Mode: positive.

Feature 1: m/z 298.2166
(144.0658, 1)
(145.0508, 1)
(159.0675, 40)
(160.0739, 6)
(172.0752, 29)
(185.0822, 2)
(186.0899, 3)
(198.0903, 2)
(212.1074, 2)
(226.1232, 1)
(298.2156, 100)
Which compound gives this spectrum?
Tentatively CCCCCCCCC=CCc1cc(=O)c2ccccc2[nH]1 or a related isomer (C20H27NO, [M+H]+). Likely class: Quinolines and derivatives. Estimated probability 0.52. Observed at 6.4 min.
Structure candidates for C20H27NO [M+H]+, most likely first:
CCCCCCCCC=CCc1cc(=O)c2ccccc2[nH]1: 0.52
2-[(E)-dec-1-enyl]-1-methylquinolin-4-one, CCCCCCCCC=Cc1cc(=O)c2ccccc2n1C: 0.06
2-octyl-1-prop-1-enylquinolin-4-one, CC=Cn1c(CCCCCCCC)cc(=O)c2ccccc21: 0.04
none of these: 0.38
Assigned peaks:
298.2156 = C20H28NO+ (precursor)
212.1074 = C14H14NO+
198.0903 = C13H12NO+
172.0752 = C11H10NO+
159.0675 = C10H9NO+•

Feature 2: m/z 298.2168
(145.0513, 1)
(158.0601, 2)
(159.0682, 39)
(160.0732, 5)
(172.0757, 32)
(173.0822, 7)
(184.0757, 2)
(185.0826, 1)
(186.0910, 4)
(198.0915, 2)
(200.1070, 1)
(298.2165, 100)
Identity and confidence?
Tentatively CCCCCCCCC=CCc1cc(=O)c2ccccc2[nH]1 or a related isomer (C20H27NO, [M+H]+). Likely class: Quinolines and derivatives. Estimated probability 0.53. Observed at 6.5 min.
Structure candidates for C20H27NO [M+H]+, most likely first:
CCCCCCCCC=CCc1cc(=O)c2ccccc2[nH]1: 0.53
2-[(E)-dec-1-enyl]-1-methylquinolin-4-one, CCCCCCCCC=Cc1cc(=O)c2ccccc2n1C: 0.06
2-octyl-1-prop-1-enylquinolin-4-one, CC=Cn1c(CCCCCCCC)cc(=O)c2ccccc21: 0.04
none of these: 0.37
Assigned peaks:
298.2165 = C20H28NO+ (precursor)
198.0915 = C13H12NO+
186.0910 = C12H12NO+
184.0757 = C12H10NO+
172.0757 = C11H10NO+
159.0682 = C10H9NO+•
158.0601 = C10H8NO+

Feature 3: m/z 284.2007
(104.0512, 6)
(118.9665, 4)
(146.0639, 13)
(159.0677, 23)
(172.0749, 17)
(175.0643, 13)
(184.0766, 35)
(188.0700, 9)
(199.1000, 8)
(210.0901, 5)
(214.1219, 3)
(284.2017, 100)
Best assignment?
Reads as calcium adduct ion (CaC13H30N3O+). This scan alone may not settle the call. Estimated probability 0.89. Observed at 6.5 min.

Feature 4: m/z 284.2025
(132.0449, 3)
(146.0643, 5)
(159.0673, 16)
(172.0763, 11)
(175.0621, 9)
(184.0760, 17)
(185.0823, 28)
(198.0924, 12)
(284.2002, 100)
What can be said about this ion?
Reads as calcium adduct ion (CaC13H30N3O+). This scan alone may not settle the call. Estimated probability 0.85. Observed at 6.5 min.

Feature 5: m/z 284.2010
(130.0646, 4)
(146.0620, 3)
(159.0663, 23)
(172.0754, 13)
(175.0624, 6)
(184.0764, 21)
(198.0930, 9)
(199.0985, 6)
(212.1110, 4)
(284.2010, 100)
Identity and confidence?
Reads as calcium adduct ion (CaC13H30N3O+). This scan alone may not settle the call. Estimated probability 0.89. Observed at 6.5 min.

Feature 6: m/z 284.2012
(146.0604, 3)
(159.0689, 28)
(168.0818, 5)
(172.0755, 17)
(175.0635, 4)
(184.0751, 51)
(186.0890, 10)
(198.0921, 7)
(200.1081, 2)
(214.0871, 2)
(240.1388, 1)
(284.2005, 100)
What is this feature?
Reads as calcium adduct ion (CaC13H30N3O+). This scan alone may not settle the call. Estimated probability 0.89. Observed at 6.6 min.

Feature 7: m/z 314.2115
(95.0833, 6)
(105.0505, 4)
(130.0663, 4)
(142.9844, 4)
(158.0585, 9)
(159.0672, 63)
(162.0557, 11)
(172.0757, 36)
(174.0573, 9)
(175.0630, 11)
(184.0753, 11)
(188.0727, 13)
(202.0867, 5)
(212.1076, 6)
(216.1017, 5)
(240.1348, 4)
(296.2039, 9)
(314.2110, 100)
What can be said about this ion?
C20H28NO2+; most likely C20H27NO2 as [M+H]+. No structure assigned. Likely class: Quinolines and derivatives. This scan alone may not settle the call. Estimated probability 0.81. Observed at 6.6 min.
Structure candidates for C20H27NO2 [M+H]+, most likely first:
CCCCCCCCCC=Cc1cc(=O)c2ccccc2n1O (in silico): 0.15
none of these: 0.85
Assigned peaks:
314.2110 = C20H28NO2+ (precursor)
216.1017 = C13H14NO2+
202.0867 = C12H12NO2+
184.0753 = C12H10NO+
175.0630 = C10H9NO2+•
172.0757 = C11H10NO+
159.0672 = C10H9NO+•

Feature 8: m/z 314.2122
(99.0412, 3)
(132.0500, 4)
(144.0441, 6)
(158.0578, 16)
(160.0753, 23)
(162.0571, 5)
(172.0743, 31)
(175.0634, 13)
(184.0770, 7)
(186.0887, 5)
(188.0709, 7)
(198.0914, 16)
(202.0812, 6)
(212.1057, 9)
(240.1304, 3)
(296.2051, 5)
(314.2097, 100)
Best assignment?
Ion formula probably C20H28NO2+. Observed at 6.6 min.

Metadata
Organism: Pseudomonas aeruginosa
Acquired on: impact HD
Preparation in this study: Cultures in SCFM2 at 37 C for 48 h, extracted with ethyl acetate/methanol, dried, resuspended in methanol. Kinetex C18 UPLC, water-acetonitrile gradient with formic acid, Bruker Maxis II qTOF, positive ion data-dependent MS/MS.
Sample: time: 48 h; medium: dialyzed mucin SCFM2 artificial sputum medium; material: culture in artificial sputum medium; strain: PAO1
Project: Pseudomonas aeruginosa Strains in dBSM SCFM2
Tags: strains
